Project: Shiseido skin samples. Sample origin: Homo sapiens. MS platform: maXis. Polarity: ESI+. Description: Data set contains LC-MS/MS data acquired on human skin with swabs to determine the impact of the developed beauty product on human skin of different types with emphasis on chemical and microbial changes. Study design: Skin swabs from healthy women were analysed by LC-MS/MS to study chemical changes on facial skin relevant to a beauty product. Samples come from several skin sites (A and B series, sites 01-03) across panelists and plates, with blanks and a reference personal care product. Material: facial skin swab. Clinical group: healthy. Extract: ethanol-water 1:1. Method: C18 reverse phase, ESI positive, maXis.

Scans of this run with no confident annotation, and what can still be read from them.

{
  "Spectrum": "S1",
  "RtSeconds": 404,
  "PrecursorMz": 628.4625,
  "peakList": [[103.074, 26], [147.102, 23], [227.200, 999, "C14H27O2+"], [228.203, 170], [255.232, 56, "C16H31O2+"], [271.228, 22], [611.433, 31], [628.461, 982, "C31H66NO11+ precursor"]]
}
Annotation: [M+NH4]+ of C31H62O11; a weak lead is CCCCCCCCCCCC(=O)OCCOCCOCCOCCOCCOCCOCCOCCOCCOC or something close to it. A better scan would help confirm this. Estimated probability 0.59.
Chance of each structure for C31H62O11 [M+NH4]+: CCCCCCCCCCCC(=O)OCCOCCOCCOCCOCCOCCOCCOCCOCCOC (0.59) | not listed (0.41)

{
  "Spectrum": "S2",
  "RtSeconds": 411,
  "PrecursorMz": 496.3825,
  "peakList": [[227.200, 999, "C14H27O2+"], [228.204, 137], [479.357, 47, "C25H51O8+ (loss of NH3)"], [496.383, 330, "C25H54NO8+ precursor"]]
}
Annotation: [M+NH4]+ of C25H50O8; probably CCCCCCCCCCCC(=O)OCCOCCOCCOCCOCCOCCOC or a near isomer. Likely class: Fatty Acyls. Estimated probability 0.79.
Chance of each structure for C25H50O8 [M+NH4]+: CCCCCCCCCCCC(=O)OCCOCCOCCOCCOCCOCCOC (0.79) | not listed (0.21)

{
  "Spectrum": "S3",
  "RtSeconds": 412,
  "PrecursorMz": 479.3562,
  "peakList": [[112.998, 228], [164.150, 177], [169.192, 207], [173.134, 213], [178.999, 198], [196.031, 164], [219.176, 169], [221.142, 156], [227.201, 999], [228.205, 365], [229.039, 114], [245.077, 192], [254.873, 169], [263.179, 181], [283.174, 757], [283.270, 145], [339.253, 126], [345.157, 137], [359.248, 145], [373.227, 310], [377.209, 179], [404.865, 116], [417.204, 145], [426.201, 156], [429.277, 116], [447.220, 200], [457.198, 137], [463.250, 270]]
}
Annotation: Tentative composition C25H51O8+. A better scan would help confirm this. Some main peaks are unassigned, so the spectrum may be mixed.

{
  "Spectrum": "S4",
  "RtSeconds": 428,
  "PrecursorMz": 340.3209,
  "peakList": [[76.075, 75, "C3H10NO+"], [77.033, 34], [93.081, 88], [149.132, 29, "C11H17+"], [265.192, 19], [269.228, 39], [322.311, 231, "C21H40NO+ (loss of H2O)"], [323.291, 81, "C21H39O2+ (loss of NH3)"], [324.280, 28], [338.112, 156], [338.336, 55], [340.323, 999, "C21H42NO2+ precursor"]]
}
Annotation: Tentative composition C21H42NO2+. Estimated probability 0.87.

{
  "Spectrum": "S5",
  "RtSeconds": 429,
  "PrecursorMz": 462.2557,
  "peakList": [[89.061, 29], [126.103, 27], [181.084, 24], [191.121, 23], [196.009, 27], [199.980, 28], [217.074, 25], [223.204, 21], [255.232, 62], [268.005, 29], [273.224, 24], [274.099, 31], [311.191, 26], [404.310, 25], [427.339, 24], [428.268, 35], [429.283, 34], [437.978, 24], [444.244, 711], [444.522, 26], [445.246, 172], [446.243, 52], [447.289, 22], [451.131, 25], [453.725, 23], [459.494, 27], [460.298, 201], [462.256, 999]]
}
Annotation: Precursor loses H2O to 444.244. No confident formula. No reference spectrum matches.

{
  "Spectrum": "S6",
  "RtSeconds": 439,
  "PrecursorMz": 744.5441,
  "peakList": [[103.076, 38], [133.083, 31], [147.099, 34], [175.139, 22], [255.232, 999, "C16H31O2+"], [256.233, 162], [257.238, 21], [309.279, 39], [384.189, 63, "C15H30NO10+"], [385.192, 33], [450.262, 22], [744.545, 853, "C37H78NO13+ precursor"]]
}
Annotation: Likely formula C37H74O13 ([M+NH4]+, ion C37H78NO13+). Estimated probability 0.84.
Chance of each structure for C37H74O13 [M+NH4]+: CCCCCCCCCCCCCC(=O)OCCOCCOCCOCCOCCOCCOCCOCCOCCOCCOCCOC (in silico) (0.20) | not listed (0.80)

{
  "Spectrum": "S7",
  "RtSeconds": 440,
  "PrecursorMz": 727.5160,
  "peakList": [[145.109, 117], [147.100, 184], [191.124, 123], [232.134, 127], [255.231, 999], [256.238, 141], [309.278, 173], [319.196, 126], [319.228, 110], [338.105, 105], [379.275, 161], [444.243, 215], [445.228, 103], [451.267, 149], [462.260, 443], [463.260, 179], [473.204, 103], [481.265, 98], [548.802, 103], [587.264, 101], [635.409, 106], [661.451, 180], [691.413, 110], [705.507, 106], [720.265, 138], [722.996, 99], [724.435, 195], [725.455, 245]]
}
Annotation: Tentative composition C37H75O13+. This ion alone may not settle the call. Some main peaks are unassigned, so the spectrum may be mixed.

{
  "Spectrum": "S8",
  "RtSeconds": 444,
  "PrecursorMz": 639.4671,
  "peakList": [[103.076, 245, "C5H11O2+"], [147.101, 78, "C7H15O3+"], [153.096, 81], [177.116, 88], [193.159, 71, "C13H21O+"], [219.058, 65], [235.153, 65, "C11H23O5+"], [251.125, 83, "C14H19O4+"], [255.231, 999, "C16H31O2+"], [256.231, 126], [261.129, 85, "C19H17O+"], [276.146, 76], [295.262, 68, "C19H35O2+"], [299.254, 69], [303.148, 118], [309.281, 77, "C20H37O2+"], [310.277, 71], [311.279, 59], [314.877, 68], [329.304, 59, "C20H41O3+"], [345.205, 61, "C21H29O4+"], [397.298, 71], [406.284, 86], [413.208, 68], [417.321, 77, "C23H45O6+"], [467.569, 63], [541.756, 61], [637.944, 82]]
}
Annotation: Tentative composition C33H67O11+. This ion alone may not settle the call. Estimated probability 0.81.

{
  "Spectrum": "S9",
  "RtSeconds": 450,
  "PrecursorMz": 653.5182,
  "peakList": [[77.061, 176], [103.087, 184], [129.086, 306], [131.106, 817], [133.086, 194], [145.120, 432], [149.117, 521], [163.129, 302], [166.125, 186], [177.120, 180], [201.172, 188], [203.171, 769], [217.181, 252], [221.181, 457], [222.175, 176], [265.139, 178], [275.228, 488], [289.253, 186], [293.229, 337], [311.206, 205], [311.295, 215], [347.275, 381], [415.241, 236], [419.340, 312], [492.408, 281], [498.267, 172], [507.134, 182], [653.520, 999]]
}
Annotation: By mass alone: 166.125 C10H16NO+, 149.117 C7H17O3+, 103.087 C4H11N2O+, 77.061 C3H9O2+. No confident formula. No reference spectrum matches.

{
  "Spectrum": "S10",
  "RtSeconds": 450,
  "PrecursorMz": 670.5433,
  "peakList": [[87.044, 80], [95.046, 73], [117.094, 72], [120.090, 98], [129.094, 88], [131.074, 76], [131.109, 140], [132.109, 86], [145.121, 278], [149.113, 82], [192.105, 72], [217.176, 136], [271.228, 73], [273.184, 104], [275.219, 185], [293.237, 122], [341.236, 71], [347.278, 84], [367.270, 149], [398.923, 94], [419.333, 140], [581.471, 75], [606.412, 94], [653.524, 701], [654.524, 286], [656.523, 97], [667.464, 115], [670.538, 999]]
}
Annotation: By mass alone: 131.109 C7H15O2+, 87.044 C4H7O2+. No confident formula. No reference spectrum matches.

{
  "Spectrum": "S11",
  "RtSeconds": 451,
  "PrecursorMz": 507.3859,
  "peakList": [[111.104, 102], [174.955, 85], [179.086, 35], [204.196, 23], [213.132, 73], [226.922, 98], [231.143, 34], [233.109, 122], [234.116, 98], [247.132, 91, "C15H19O3+"], [249.125, 74], [255.232, 999, "C16H31O2+"], [256.238, 209], [261.131, 90], [309.282, 171], [389.324, 77, "C22H45O5+"], [392.814, 75], [410.840, 74], [431.241, 86], [443.932, 116], [450.260, 130], [461.332, 65], [461.365, 89], [463.100, 64], [474.210, 58], [491.382, 56], [499.316, 76]]
}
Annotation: Tentative composition C27H55O8+. This ion alone may not settle the call. Estimated probability 0.66.

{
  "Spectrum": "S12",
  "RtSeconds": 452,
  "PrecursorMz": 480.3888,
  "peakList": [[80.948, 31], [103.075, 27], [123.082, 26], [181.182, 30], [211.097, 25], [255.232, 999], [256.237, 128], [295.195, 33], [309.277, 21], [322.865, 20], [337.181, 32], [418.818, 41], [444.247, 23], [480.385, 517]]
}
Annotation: Tentative formulas, best first: C29H54NO2S+ (57% of fragment height); C32H50NO2+ (57% of fragment height). The first would be C29H53NO2S as [M+H]+. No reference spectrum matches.

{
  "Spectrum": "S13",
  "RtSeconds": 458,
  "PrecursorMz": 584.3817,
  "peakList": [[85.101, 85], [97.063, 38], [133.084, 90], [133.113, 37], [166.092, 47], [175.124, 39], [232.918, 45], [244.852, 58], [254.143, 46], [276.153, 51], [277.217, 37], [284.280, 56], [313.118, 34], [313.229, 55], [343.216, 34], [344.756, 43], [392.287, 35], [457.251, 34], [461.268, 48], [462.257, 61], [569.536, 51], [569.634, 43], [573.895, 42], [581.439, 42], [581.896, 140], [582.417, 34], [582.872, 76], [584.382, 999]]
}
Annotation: By mass alone: 85.101 C6H13+. No confident formula. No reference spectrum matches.

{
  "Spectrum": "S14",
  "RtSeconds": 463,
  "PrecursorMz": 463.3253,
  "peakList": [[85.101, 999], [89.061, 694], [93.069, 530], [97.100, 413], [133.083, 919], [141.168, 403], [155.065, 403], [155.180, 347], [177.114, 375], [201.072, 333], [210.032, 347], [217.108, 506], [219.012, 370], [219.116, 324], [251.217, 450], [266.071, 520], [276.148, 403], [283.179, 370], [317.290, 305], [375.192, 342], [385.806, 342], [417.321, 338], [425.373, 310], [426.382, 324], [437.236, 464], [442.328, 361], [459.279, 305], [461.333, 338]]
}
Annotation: Precursor loses CH2O2 to 417.321. By mass alone: 155.180 C11H23+, 97.100 C7H13+, 89.061 C4H9O2+, 85.101 C6H13+. Commonly read as 89.061 (polyethylene glycol unit), though other structures fit. No confident formula. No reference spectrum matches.

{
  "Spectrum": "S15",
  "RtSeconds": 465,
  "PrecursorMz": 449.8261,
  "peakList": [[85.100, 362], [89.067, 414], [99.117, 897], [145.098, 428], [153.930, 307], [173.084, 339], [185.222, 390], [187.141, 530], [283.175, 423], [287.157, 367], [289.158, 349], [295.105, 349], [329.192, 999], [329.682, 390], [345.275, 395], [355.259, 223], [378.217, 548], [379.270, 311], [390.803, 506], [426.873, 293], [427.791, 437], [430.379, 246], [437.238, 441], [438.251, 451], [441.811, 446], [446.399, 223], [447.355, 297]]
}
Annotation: By mass alone: 99.117 C7H15+, 85.100 C6H13+. No confident formula. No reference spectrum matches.

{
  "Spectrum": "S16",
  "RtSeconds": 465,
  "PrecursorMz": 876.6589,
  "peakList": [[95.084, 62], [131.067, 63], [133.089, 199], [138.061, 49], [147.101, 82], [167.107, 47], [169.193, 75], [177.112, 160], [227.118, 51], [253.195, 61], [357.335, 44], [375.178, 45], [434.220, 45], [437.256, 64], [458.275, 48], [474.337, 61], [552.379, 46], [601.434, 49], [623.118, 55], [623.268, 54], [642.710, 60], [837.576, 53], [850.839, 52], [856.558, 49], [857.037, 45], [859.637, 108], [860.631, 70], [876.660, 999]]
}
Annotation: Precursor loses NH3 to 859.637. By mass alone: 169.193 C12H25+. No confident formula. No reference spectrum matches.

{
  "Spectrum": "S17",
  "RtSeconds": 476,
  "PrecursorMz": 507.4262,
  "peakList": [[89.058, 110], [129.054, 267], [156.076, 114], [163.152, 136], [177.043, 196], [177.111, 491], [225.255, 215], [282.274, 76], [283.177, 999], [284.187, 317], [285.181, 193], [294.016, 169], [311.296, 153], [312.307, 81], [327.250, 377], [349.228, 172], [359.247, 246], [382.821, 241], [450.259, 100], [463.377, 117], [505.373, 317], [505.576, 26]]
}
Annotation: Tentative composition C28H59O7+.

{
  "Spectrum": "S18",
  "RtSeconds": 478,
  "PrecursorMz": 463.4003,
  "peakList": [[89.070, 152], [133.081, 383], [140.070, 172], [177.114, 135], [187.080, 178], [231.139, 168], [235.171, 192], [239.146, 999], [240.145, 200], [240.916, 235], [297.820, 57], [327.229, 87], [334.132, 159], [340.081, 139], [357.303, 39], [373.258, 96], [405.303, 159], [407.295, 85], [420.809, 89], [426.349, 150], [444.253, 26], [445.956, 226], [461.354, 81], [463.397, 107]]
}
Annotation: Tentative composition C26H55O6+. A better scan would help confirm this. Some main peaks are unassigned, so the spectrum may be mixed.

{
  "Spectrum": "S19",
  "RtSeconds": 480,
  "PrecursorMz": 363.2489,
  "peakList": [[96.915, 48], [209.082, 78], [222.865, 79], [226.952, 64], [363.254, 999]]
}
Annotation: Tentative composition C22H35O4+. A better scan would help confirm this.
